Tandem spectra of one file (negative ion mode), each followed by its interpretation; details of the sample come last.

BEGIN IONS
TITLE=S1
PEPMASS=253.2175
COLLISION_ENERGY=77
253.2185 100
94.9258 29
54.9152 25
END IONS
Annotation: The ion is C16H29O2-. A better scan would help confirm this. The spectrum may be mixed. It comes off at 1013 s.

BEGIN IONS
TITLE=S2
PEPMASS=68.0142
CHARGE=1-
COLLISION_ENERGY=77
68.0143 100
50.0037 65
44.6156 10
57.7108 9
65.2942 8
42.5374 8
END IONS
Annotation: Ion C3H2NO-, likely [M-H]- of C3H3NO; structure open. A better scan would help confirm this. Confidence 0.84. It comes off at 1013 s.
Annotated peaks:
50.0037 C3N- (H2O lost)
68.0143 C3H2NO- (precursor)

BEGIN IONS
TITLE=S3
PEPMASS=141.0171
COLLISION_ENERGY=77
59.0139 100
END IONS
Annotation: Tentative composition C4H6NaO4-. This ion alone may not settle the call. Confidence 0.83. It comes off at 1013 s.
Annotated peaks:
59.0139 C2H3O2- (C2H3NaO2 lost)

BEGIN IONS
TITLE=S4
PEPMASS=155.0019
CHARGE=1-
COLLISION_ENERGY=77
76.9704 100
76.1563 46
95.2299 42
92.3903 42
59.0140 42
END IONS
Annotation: Tentative composition C3H7O5S-. Confidence 0.72. It comes off at 1013 s.
Annotated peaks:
59.0140 C2H3O2- (CH4O3S lost)
76.9704 CHO2S- (C2H6O3 lost)
Possible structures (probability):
LLQ, O=S(=O)(O)CC(O)CO as [M-H]-, p=6%
methyl hydroxymethanesulfinate, COS(=O)CO as [M+HCOO]-, p=4%
1,2,3-trihydroxypropane-1-sulfinic acid, O=S(O)C(O)C(O)CO as [M-H]-, p=4%
not listed, p=86%

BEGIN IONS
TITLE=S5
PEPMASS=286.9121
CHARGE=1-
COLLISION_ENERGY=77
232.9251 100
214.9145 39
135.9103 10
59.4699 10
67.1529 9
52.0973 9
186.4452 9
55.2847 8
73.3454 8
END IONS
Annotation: Reads as inorganic or metal-containing ion. A better scan would help confirm this. Confidence 0.78. It comes off at 1013 s.

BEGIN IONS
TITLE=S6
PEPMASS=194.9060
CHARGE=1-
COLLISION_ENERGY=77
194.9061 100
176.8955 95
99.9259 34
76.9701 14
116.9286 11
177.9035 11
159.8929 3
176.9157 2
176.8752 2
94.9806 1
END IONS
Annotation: Reads as inorganic or metal-containing ion. Confidence 0.80. It comes off at 1014 s.

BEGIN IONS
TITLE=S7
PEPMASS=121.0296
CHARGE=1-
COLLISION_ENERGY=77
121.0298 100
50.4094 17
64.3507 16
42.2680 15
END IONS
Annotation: The ion is C7H5O2-. A better scan would help confirm this. It comes off at 1014 s.

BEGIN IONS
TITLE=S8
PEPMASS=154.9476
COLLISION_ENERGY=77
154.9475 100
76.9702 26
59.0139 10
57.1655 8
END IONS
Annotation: The ion is C2H3O4S2-. A better scan would help confirm this. Confidence 0.96. The spectrum may be mixed. It comes off at 1015 s.
Annotated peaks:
59.0139 C2H3O2- (O2S2 lost)
76.9702 CHO2S- (CH2O2S lost)
154.9475 C2H3O4S2- (precursor)

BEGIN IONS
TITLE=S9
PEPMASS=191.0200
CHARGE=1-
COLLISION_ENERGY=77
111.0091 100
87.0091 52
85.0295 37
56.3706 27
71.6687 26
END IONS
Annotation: Tentatively Citric acid, O=C(O)CC(O)(CC(=O)O)C(=O)O (C6H8O7, [M-H]-). Confidence 0.53. It comes off at 1015 s.
Annotated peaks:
85.0295 C4H5O2- (C2H2O5 lost)
87.0091 C3H3O3- (C3H4O4 lost)
111.0091 C5H3O3- (CH4O4 lost)
Possible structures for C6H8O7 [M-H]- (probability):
Citric acid, O=C(O)CC(O)(CC(=O)O)C(=O)O, p=53%
not listed, p=47%

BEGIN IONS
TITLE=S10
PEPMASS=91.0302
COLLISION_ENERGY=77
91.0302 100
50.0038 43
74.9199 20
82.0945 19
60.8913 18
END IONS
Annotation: Ion C5H3N2-, likely [M-H]- of C5H4N2; structure open. It comes off at 1015 s.

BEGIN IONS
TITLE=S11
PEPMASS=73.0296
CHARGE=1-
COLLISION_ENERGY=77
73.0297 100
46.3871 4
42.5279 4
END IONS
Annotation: The ion is C3H5O2-. A better scan would help confirm this. It comes off at 1016 s.

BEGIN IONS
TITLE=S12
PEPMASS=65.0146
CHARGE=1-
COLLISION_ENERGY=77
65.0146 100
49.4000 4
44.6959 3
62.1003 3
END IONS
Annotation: The ion is C3HN2-. A better scan would help confirm this. It comes off at 1016 s.

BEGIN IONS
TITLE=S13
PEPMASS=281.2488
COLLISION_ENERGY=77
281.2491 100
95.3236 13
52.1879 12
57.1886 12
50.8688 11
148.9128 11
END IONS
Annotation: The ion is C18H33O2-. A better scan would help confirm this. It comes off at 1016 s.

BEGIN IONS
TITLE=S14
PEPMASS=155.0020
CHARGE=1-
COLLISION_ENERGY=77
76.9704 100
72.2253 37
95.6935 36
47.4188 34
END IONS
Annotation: Tentative composition C3H7O5S-. A better scan would help confirm this. It comes off at 1016 s.

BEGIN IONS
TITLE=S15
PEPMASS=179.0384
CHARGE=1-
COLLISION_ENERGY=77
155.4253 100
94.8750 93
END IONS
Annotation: The ion is C6H11O4S-. A better scan would help confirm this. Much of the strong signal is not assigned to this ion. It comes off at 1016 s.

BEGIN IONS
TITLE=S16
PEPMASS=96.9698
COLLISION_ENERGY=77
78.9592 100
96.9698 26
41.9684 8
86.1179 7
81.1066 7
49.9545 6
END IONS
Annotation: Tentative composition CH2ClO3-. A better scan would help confirm this. Confidence 0.87. It comes off at 1016 s.
Annotated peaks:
78.9592 CClO2- (H2O lost)
96.9698 CH2ClO3- (precursor)
Possible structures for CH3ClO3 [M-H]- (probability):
chloromethanetriol, OC(O)(O)Cl, p=23%
not listed, p=77%

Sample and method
Species: Escherichia coli
Instrument: Thermo Orbitrap Exploris 240
Preparation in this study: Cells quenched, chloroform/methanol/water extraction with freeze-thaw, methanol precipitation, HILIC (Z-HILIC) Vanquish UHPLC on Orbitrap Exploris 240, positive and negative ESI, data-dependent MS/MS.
This injection: material: bacterial cell pellet; strain: clinical isolate; treatment: untreated growth control; time: 2 h
Study: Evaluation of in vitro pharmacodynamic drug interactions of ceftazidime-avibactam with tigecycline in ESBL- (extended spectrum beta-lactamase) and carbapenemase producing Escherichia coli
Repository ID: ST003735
